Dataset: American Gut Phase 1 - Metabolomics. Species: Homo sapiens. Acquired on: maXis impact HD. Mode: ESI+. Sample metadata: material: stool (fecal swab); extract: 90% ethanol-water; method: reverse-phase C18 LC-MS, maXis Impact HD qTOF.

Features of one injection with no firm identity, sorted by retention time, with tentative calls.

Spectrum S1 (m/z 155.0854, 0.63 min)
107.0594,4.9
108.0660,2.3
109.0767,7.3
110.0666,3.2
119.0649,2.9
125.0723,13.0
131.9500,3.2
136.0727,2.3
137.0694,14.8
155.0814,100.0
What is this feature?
Losses from the precursor: 2 H2O to 119.0649.

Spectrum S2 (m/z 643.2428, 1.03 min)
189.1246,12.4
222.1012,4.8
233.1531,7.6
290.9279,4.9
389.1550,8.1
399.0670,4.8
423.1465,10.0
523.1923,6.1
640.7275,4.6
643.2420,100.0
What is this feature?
No annotation.

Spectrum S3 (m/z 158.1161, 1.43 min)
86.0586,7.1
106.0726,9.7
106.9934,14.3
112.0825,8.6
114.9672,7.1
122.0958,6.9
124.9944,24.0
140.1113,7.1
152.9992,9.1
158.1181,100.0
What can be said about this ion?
Losses from the precursor: 2 H2O to 122.0958.

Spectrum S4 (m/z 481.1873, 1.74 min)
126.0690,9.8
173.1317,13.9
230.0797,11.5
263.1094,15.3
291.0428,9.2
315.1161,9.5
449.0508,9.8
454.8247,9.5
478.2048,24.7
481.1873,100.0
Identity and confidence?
Low-mass fragments fit 173.1317 C13H17+.

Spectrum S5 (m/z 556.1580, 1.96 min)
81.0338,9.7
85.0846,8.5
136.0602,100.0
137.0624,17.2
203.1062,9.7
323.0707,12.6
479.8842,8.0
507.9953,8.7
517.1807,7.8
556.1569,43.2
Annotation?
Low-mass fragments fit 81.0338 C5H5O+.

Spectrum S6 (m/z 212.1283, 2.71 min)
84.0805,4.7 = C5H10N+
94.0673,5.2
122.0954,5.8 = C8H12N+ (loss of C3H6O3)
124.0758,59.1 = C7H10NO+ (loss of C4H8O2)
125.0799,18.4
138.0938,12.5
149.0223,5.0
166.1226,22.1 = C10H16NO+ (loss of CH2O2)
167.1214,5.2
212.1274,100.0 = C11H18NO3+ (precursor)
Best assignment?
Likely formula C11H17NO3 ([M+H]+, ion C11H18NO3+). Estimated probability 0.79.

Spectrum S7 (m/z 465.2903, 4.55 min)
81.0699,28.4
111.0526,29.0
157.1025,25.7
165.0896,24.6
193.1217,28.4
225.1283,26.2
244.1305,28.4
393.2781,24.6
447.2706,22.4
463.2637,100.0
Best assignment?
Low-mass fragments fit 81.0699 C6H9+.

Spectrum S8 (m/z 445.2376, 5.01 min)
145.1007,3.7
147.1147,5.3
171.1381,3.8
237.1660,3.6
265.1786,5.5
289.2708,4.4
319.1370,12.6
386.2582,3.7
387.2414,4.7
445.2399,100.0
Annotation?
Low-mass fragments fit 171.1381 C10H19O2+, 145.1007 C11H13+.

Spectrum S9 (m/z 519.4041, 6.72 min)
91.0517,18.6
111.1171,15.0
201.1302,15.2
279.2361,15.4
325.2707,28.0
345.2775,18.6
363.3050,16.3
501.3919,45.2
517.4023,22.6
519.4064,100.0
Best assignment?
Ion formula probably C32H55O5+.

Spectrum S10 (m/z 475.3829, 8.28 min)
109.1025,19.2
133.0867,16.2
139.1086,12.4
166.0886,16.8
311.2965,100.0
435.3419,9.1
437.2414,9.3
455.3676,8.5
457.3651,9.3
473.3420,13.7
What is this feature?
Low-mass fragments fit 133.0867 C6H13O3+. Commonly read as 133.0867 (polyethylene glycol unit), though other structures fit.

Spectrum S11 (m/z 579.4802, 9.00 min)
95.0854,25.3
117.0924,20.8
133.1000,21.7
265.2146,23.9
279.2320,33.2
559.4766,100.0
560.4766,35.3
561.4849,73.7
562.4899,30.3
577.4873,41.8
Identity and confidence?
Low-mass fragments fit 95.0854 C7H11+.

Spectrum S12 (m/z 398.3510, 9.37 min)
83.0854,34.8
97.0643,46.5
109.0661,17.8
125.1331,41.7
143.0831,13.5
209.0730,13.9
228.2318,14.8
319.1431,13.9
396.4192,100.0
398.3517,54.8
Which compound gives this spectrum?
Low-mass fragments fit 125.1331 C9H17+, 83.0854 C6H11+.

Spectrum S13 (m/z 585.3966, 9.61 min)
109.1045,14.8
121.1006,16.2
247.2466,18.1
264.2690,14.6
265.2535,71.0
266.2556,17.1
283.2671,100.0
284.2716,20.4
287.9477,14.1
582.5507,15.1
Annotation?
Low-mass fragments fit 121.1006 C9H13+.
